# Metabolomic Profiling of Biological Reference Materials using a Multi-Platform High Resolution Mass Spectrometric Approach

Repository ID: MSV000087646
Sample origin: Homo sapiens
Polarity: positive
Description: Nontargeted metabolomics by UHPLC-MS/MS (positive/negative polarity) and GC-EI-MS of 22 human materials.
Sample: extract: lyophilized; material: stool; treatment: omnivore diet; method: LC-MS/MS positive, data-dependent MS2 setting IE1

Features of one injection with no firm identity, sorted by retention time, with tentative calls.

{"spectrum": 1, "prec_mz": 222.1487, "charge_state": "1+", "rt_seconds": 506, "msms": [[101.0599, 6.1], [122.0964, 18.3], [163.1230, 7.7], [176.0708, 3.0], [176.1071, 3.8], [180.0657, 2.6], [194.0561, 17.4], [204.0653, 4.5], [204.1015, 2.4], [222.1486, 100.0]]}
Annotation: The ion is C13H20NO2+.

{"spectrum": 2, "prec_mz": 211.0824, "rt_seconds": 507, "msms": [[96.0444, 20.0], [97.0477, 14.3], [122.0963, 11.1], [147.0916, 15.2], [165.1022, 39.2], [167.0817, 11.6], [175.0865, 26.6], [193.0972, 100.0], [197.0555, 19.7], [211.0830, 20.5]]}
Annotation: The ion is C8H11N4O3+. This scan alone may not settle the call.

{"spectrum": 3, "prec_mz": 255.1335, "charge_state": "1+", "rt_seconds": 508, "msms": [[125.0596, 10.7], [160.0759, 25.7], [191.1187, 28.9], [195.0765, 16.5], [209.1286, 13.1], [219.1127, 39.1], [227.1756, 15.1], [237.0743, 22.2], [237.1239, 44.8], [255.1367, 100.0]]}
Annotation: Losses from the precursor: H2O to 237.1239, 2 H2O to 219.1127, CH2O2 to 209.1286, CH2O2 + H2O to 191.1187. Fragments with one fitting formula: 125.0596 C7H9O2+.

{"spectrum": 4, "prec_mz": 187.1264, "charge_state": "1+", "rt_seconds": 509, "msms": [[56.0498, 5.7, "C3H6N+"], [58.0654, 7.9, "C3H8N+"], [74.0601, 5.5], [83.0854, 13.5, "C6H11+"], [86.0964, 15.9, "C5H12N+"], [88.0215, 86.5, "C3H6NS+ (C6H13N lost)"], [101.0710, 30.0], [128.1068, 4.8], [142.1227, 12.9], [187.1255, 100.0, "C9H19N2S+ precursor"]]}
Annotation: Tentatively 3-cyclohexyl-1,1-dimethylthiourea, CN(C)C(=S)NC1CCCCC1 or a related isomer (C9H18N2S, [M+H]+).
Possible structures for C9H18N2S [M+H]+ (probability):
3-cyclohexyl-1,1-dimethylthiourea, CN(C)C(=S)NC1CCCCC1, p=0.37
not listed, p=0.63

{"spectrum": 5, "prec_mz": 237.0865, "rt_seconds": 509, "msms": [[84.0444, 5.4, "C4H6NO+"], [114.0550, 15.5, "C5H8NO2+"], [121.0646, 11.3, "C8H9O+"], [135.0805, 17.1, "C9H11O+"], [142.0500, 100.0, "C6H8NO3+ (C5H5NO lost)"], [163.0752, 6.1, "C10H11O2+ (CH2N2O2 lost)"], [170.0447, 14.2, "C7H8NO4+ (C4H5N lost)"], [201.1273, 5.9], [213.9211, 5.6], [219.1378, 7.5]]}
Annotation: Ion formula probably C11H13N2O4+.

{"spectrum": 6, "prec_mz": 319.1508, "charge_state": "1+", "rt_seconds": 510, "msms": [[60.0550, 1.4], [198.0979, 1.6], [231.0754, 2.3], [233.1394, 3.5], [259.1198, 6.7, "C13H15N4O2+ (CH4N2O lost)"], [277.1294, 100.0, "C13H17N4O3+ (CH2N2 lost)"], [284.1134, 1.5], [301.1177, 2.8], [302.1246, 46.7, "C14H16N5O3+ (NH3 lost)"], [319.1521, 96.9, "C14H19N6O3+ precursor"]]}
Annotation: Ion formula probably C14H19N6O3+.

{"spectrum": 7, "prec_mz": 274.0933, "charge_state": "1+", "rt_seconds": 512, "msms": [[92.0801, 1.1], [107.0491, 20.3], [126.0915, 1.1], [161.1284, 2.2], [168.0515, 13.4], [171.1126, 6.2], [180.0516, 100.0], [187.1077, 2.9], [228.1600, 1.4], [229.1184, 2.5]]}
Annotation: Formula candidates: C12H12N5O3+ 0.88; C12H20NO2S2+ 0.12. The first would be C12H11N5O3 as [M+H]+. Under C12H12N5O3+: main product ions: 180.0516 C6H6N5O2+, 168.0515 C5H6N5O2+, 107.0491 C7H7O+.

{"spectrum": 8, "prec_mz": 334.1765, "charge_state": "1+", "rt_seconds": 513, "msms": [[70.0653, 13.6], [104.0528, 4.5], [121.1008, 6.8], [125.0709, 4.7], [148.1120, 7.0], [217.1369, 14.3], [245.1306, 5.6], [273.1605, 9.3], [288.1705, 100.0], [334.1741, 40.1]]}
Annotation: Losses from the precursor: CH2O2 to 288.1705. Fragments with one fitting formula: 148.1120 C10H14N+, 121.1008 C9H13+, 70.0653 C4H8N+. Formula candidates: C17H24N3O4+ 0.40.

{"spectrum": 9, "prec_mz": 277.1544, "charge_state": "1+", "rt_seconds": 513, "msms": [[132.0439, 3.1], [146.0599, 2.1], [190.0862, 12.9, "C11H12NO2+ (C4H9NO lost)"], [218.0811, 100.0, "C12H12NO3+ (C3H9N lost)"], [277.1544, 94.7, "C15H21N2O3+ precursor"]]}
Annotation: Ion formula probably C15H21N2O3+.
Possible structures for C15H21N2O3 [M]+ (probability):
C[N+](C)(C)CCOC(=O)CC1C(=O)Nc2ccccc21 (in silico), p=0.13
not listed, p=0.87

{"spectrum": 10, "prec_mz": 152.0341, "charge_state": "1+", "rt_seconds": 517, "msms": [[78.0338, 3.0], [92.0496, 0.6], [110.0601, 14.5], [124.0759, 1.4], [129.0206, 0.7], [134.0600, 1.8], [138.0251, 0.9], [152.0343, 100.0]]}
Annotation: Losses from the precursor: C2H2O3 to 78.0338. Fragments with one fitting formula: 78.0338 C5H4N+.

{"spectrum": 11, "prec_mz": 435.1274, "charge_state": "1+", "rt_seconds": 517, "msms": [[116.0706, 27.2], [239.0706, 41.7, "C15H11O3+"], [269.0807, 100.0, "C16H13O4+"], [293.0805, 51.0, "C18H13O4+"], [297.0749, 33.6, "C17H13O5+"], [323.0907, 47.0, "C19H15O5+"], [335.0917, 27.4, "C20H15O5+"], [353.1016, 28.0, "C20H17O6+ (CH6O4 lost)"], [371.1128, 24.5, "C20H19O7+ (CH2O2 + H2O lost)"], [389.1229, 57.6, "C20H21O8+ (CH2O2 lost)"]]}
Annotation: Ion formula probably C21H23O10+.

{"spectrum": 12, "prec_mz": 223.0571, "charge_state": "1+", "rt_seconds": 517, "msms": [[137.0593, 4.5, "C8H9O2+ (CH3NaO3 lost)"], [139.0389, 8.6, "C7H7O3+ (C2H5NaO2 lost)"], [163.0387, 36.1, "C9H7O3+ (H5NaO2 lost)"], [163.0748, 4.6], [177.0544, 11.3], [181.0493, 24.0, "C9H9O4+ (H3NaO lost)"], [182.0816, 4.8], [205.0479, 8.9, "C9H10NaO4+ (H2O lost)"], [205.0634, 5.6], [223.0591, 100.0, "C9H12NaO5+ precursor"]]}
Annotation: Ion formula probably C9H12NaO5+. This ion alone may not settle the call.

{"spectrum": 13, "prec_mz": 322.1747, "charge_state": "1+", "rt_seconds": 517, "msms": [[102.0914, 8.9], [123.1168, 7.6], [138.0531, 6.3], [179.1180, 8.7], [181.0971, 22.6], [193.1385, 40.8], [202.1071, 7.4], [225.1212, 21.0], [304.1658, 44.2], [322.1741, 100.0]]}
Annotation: Fragments with one fitting formula: 123.1168 C9H15+, 102.0914 C5H12NO+.

{"spectrum": 14, "prec_mz": 199.1804, "charge_state": "1+", "rt_seconds": 518, "msms": [[55.0546, 3.1], [72.0808, 100.0, "C4H10N+"], [74.0965, 58.9, "C4H12N+"], [86.0964, 10.1, "C5H12N+"], [100.0756, 17.7, "C5H10NO+ (C6H13N lost)"], [153.1021, 3.2], [155.0900, 10.0], [171.1489, 17.7, "C9H19N2O+ (C2H4 lost)"], [181.0853, 3.9], [199.1805, 44.2, "C11H23N2O+ precursor"]]}
Annotation: C11H23N2O+; most likely C11H22N2O as [M+H]+. No structure assigned.
Possible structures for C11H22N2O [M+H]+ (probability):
3-cyclohexyl-1,1-diethylurea, CCN(CC)C(=O)NC1CCCCC1, p=0.22
not listed, p=0.78

{"spectrum": 15, "prec_mz": 292.1292, "charge_state": "1+", "rt_seconds": 521, "msms": [[60.0447, 17.7, "C2H6NO+"], [115.0499, 9.2, "C4H7N2O2+"], [130.0650, 7.9, "C9H8N+"], [132.0806, 12.6, "C9H10N+"], [188.0706, 99.9, "C11H10NO2+"], [205.0970, 100.0, "C11H13N2O2+ (C3H5NO2 lost)"], [246.0766, 9.2, "C13H12NO4+ (CH6N2 lost)"], [246.1237, 21.4, "C13H16N3O2+ (CH2O2 lost)"], [274.1158, 6.2], [292.1261, 36.2, "C14H18N3O4+ precursor"]]}
Annotation: Likely NC(CO)C(=O)NC(Cc1c[nH]c2ccccc12)C(=O)O or a close isomer (C14H17N3O4, [M+H]+). Class: Carboxylic acids and derivatives.
Possible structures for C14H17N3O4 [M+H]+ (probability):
NC(CO)C(=O)NC(Cc1c[nH]c2ccccc12)C(=O)O, p=0.72
not listed, p=0.28

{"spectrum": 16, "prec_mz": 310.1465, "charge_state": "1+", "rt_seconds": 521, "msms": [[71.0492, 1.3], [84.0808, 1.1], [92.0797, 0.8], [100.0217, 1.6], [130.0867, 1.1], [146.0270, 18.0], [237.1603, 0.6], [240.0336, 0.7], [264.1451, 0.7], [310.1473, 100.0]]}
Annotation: Formula candidates: C16H24NO3S+ 0.74. The first would be C16H23NO3S as [M+H]+. Under C16H24NO3S+: fragments: 146.0270 C5H8NO2S+, 130.0867 C6H12NO2+, 100.0217 C4H6NS+, 84.0808 C5H10N+, 71.0492 C4H7O+.

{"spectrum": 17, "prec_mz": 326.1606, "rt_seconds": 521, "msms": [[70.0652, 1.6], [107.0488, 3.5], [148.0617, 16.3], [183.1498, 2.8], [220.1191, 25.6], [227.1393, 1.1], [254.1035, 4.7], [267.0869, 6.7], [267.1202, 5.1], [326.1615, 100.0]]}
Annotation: Losses from the precursor: C3H9N to 267.0869. Formula candidates: C17H20N5O2+ 0.60. The first would be C17H19N5O2 as [M+H]+. Under C17H20N5O2+: fragment formulas: 267.0869 C14H11N4O2+, 254.1035 C13H12N5O+, 220.1191 C10H14N5O+, 148.0617 C6H6N5+, 107.0488 C7H7O+, 70.0652 C4H8N+.

{"spectrum": 18, "prec_mz": 286.1756, "charge_state": "1+", "rt_seconds": 521, "msms": [[70.0651, 10.3, "C4H8N+"], [86.0962, 6.0, "C5H12N+"], [116.0706, 100.0, "C5H10NO2+"], [128.1074, 8.3, "C7H14NO+"], [142.1222, 2.7], [143.1176, 36.1, "C7H15N2O+"], [171.1128, 8.0, "C8H15N2O2+"], [215.1006, 4.8], [261.1051, 8.4], [268.1158, 2.9]]}
Annotation: Tentatively Ala-Val-Pro, CC(N)C(=O)NC(C(=O)N1CCCC1C(=O)O)C(C)C or a related isomer (C13H23N3O4, [M+H]+). Class: Carboxylic acids and derivatives.
Possible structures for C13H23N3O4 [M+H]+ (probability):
Ala-Val-Pro, CC(N)C(=O)NC(C(=O)N1CCCC1C(=O)O)C(C)C, p=0.36
Val-Ala-Pro, CC(NC(=O)C(N)C(C)C)C(=O)N1CCCC1C(=O)O, p=0.04
CC(C)CC(N)C(=O)NCC(=O)N1CCCC1C(=O)O, p=0.04
not listed, p=0.56

{"spectrum": 19, "prec_mz": 233.1279, "charge_state": "1+", "rt_seconds": 522, "msms": [[86.0966, 1.0], [92.0799, 1.2], [102.0549, 100.0, "C4H8NO2+ from *C(C(=O)O)N(C)C"], [132.0805, 1.3], [144.0808, 21.0, "C10H10N+ (C3H7NO2 lost)"], [146.0600, 13.5, "C9H8NO+ (C4H9NO lost)"], [170.0596, 1.0], [188.0706, 96.4, "C11H10NO2+ (C2H7N lost)"], [191.0340, 1.9], [233.1285, 23.5, "C13H17N2O2+ precursor"]]}
Annotation: Likely 2-(dimethylamino)-3-(1H-indol-3-yl)propanoic acid, CN(C)C(Cc1c[nH]c2ccccc12)C(=O)O (C13H16N2O2, [M+H]+).
Possible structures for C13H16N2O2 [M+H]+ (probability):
2-(dimethylamino)-3-(1H-indol-3-yl)propanoic acid, CN(C)C(Cc1c[nH]c2ccccc12)C(=O)O, p=0.78
not listed, p=0.22

{"spectrum": 20, "prec_mz": 303.1336, "charge_state": "1+", "rt_seconds": 523, "msms": [[144.1015, 5.1, "C7H14NO2+"], [158.1176, 19.2], [195.0916, 23.1, "C13H11N2+"], [214.0972, 5.1], [257.1282, 9.9, "C15H17N2O2+ (CH2O2 lost)"], [260.1033, 7.3], [285.0973, 57.8], [285.1235, 82.4, "C16H17N2O3+ (H2O lost)"], [285.2170, 4.9], [303.1346, 100.0, "C16H19N2O4+ precursor"]]}
Annotation: Ion formula probably C16H19N2O4+.

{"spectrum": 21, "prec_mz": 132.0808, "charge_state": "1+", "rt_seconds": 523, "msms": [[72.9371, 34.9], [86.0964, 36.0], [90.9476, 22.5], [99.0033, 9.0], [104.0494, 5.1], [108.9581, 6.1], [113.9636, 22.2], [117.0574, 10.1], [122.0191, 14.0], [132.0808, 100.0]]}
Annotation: Ion formula probably C9H10N+.

{"spectrum": 22, "prec_mz": 300.1552, "charge_state": "1+", "rt_seconds": 523, "msms": [[76.0395, 7.5, "C2H6NO2+"], [86.0963, 23.0, "C5H12N+"], [116.0706, 37.6, "C5H10NO2+"], [129.0657, 12.1, "C5H9N2O2+"], [157.1335, 13.9, "C8H17N2O+"], [171.1252, 36.4], [197.1283, 100.0, "C10H17N2O2+"], [225.1230, 12.5, "C11H17N2O3+ (C2H5NO2 lost)"], [240.1231, 11.1, "C12H18NO4+ (CH4N2O lost)"], [300.1541, 36.1, "C13H22N3O5+ precursor"]]}
Annotation: Ion formula probably C13H22N3O5+.

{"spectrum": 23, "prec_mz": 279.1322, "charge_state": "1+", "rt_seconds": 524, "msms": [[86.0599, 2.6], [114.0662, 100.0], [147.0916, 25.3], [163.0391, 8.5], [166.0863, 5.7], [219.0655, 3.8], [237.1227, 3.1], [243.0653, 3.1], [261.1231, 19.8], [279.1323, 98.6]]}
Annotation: Fragments with one fitting formula: 166.0863 C9H12NO2+, 147.0916 C9H11N2+, 114.0662 C4H8N3O+.

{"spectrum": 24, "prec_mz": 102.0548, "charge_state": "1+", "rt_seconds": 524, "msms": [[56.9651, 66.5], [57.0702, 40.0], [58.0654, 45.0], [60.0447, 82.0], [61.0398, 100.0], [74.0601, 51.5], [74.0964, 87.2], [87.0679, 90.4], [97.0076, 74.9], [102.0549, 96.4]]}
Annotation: The ion is C4H8NO2+. May be an in-source fragment.

{"spectrum": 25, "prec_mz": 262.1180, "rt_seconds": 526, "msms": [[85.0396, 16.0, "C3H5N2O+"], [130.0652, 18.0, "C9H8N+"], [132.0808, 41.6, "C9H10N+"], [184.1332, 29.1], [188.0706, 100.0, "C11H10NO2+ (C2H6N2O lost)"], [205.0971, 60.6, "C11H13N2O2+ (C2H3NO lost)"], [216.1132, 64.4, "C12H14N3O+ (CH2O2 lost)"], [226.1429, 10.8], [244.1086, 15.9, "C13H14N3O2+ (H2O lost)"], [262.1195, 95.2, "C13H16N3O3+ precursor"]]}
Annotation: Tentatively Glycyl-tryptophan, NCC(=O)NC(Cc1c[nH]c2ccccc12)C(=O)O or a related isomer (C13H15N3O3, [M+H]+). Class: Carboxylic acids and derivatives.
Possible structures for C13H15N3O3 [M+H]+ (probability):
Glycyl-tryptophan, NCC(=O)NC(Cc1c[nH]c2ccccc12)C(=O)O, p=0.66
not listed, p=0.34

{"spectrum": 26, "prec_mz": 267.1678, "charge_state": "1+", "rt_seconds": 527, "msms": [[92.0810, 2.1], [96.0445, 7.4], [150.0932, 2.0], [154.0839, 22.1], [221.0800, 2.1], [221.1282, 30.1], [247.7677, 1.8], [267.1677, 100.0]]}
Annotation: Ion formula probably C12H24N2NaO3+. This ion alone may not settle the call.

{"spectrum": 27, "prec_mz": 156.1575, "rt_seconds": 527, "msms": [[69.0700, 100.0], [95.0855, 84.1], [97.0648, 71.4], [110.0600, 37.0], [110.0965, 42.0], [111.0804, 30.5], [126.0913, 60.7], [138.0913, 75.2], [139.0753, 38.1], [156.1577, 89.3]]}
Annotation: No confident match or formula.

{"spectrum": 28, "prec_mz": 356.1242, "charge_state": "1+", "rt_seconds": 528, "msms": [[105.9328, 1.4], [151.0866, 41.4, "C8H11N2O+"], [175.9953, 1.6], [220.1189, 10.3], [295.0935, 2.2], [310.1185, 100.0, "C17H16N3O3+ (CH2O2 lost)"], [338.1106, 7.8]]}
Annotation: Ion formula probably C18H18N3O5+.

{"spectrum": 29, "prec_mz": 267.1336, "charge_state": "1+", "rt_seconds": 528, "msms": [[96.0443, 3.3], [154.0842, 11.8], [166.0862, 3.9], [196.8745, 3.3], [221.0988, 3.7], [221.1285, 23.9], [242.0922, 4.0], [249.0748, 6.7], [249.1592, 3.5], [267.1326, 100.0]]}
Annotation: Ion formula probably C13H19N2O4+. This scan alone may not settle the call.

{"spectrum": 30, "prec_mz": 276.1340, "charge_state": "1+", "rt_seconds": 529, "msms": [[99.0554, 8.4, "C4H7N2O+"], [132.0806, 5.5, "C9H10N+"], [159.0922, 4.4, "C10H11N2+"], [187.0858, 5.8, "C11H11N2O+ (C3H7NO2 lost)"], [188.0706, 98.2, "C11H10NO2+ (C3H8N2O lost)"], [205.0972, 100.0, "C11H13N2O2+ (C3H5NO lost)"], [216.1592, 32.9], [230.1284, 6.3, "C13H16N3O+ (CH2O2 lost)"], [258.1233, 3.9], [276.1365, 20.5, "C14H18N3O3+ precursor"]]}
Annotation: Likely Alanyl-tryptophan, CC(N)C(=O)NC(Cc1c[nH]c2ccccc12)C(=O)O or a close isomer (C14H17N3O3, [M+H]+). Class: Carboxylic acids and derivatives.
Possible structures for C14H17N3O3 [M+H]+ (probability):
Alanyl-tryptophan, CC(N)C(=O)NC(Cc1c[nH]c2ccccc12)C(=O)O, p=0.72
not listed, p=0.28

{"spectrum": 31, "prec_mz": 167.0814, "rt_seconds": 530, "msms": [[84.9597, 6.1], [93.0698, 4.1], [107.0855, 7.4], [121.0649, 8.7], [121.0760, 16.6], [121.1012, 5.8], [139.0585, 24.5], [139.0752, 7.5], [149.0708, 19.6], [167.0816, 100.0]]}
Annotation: C8H11N2O2+; most likely C8H10N2O2 as [M+H]+. No structure assigned.

{"spectrum": 32, "prec_mz": 272.0917, "charge_state": "1+", "rt_seconds": 531, "msms": [[114.0658, 3.5], [116.0710, 2.7, "C5H10NO2+"], [152.0317, 6.4, "C5H7NNaO3+"], [186.0198, 22.1, "C5H9NNaO3S+ (C5H10O lost)"], [208.0947, 3.7, "C9H15NNaO3+ (CH4OS lost)"], [214.0498, 3.6, "C7H13NNaO3S+ (C3H6O lost)"], [226.0901, 3.1], [231.0465, 5.3], [244.0825, 3.3], [272.0926, 100.0, "C10H19NNaO4S+ precursor"]]}
Annotation: Ion formula probably C10H19NNaO4S+. This ion alone may not settle the call.

{"spectrum": 33, "prec_mz": 139.0390, "rt_seconds": 532, "msms": [[56.9651, 10.1], [65.0387, 10.6, "C5H5+ (C2H2O3 lost)"], [68.0576, 2.6], [72.9371, 3.9], [93.0336, 9.4, "C6H5O+ (CH2O2 lost)"], [93.0699, 4.3], [111.0440, 100.0, "C6H7O2+ (CO lost)"], [113.9636, 5.3], [121.0284, 3.6], [139.0391, 24.5, "C7H7O3+ precursor"]]}
Annotation: C7H7O3+; most likely C7H6O3 as [M+H]+. No structure assigned.
Possible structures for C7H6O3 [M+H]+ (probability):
3,4-Dihydroxybenzaldehyde, O=Cc1ccc(O)c(O)c1, p=0.28
2,5-Dihydroxybenzaldehyde, O=Cc1cc(O)ccc1O, p=0.11
2,3-Dihydroxybenzaldehyde, O=Cc1cccc(O)c1O, p=0.10
3,5-Dihydroxybenzaldehyde, O=Cc1cc(O)cc(O)c1, p=0.04
not listed, p=0.47

{"spectrum": 34, "prec_mz": 372.2586, "charge_state": "1+", "rt_seconds": 532, "msms": [[89.0597, 51.8, "C4H9O2+"], [116.0709, 26.6], [133.0858, 70.0, "C6H13O3+"], [144.0805, 34.7], [218.9504, 21.7], [287.9979, 100.0], [327.2022, 55.6, "C14H31O8+ (C2H7N lost)"], [354.0955, 29.9]]}
Annotation: The ion is C16H38NO8+. Class: Organooxygen compounds. This scan alone may not settle the call.
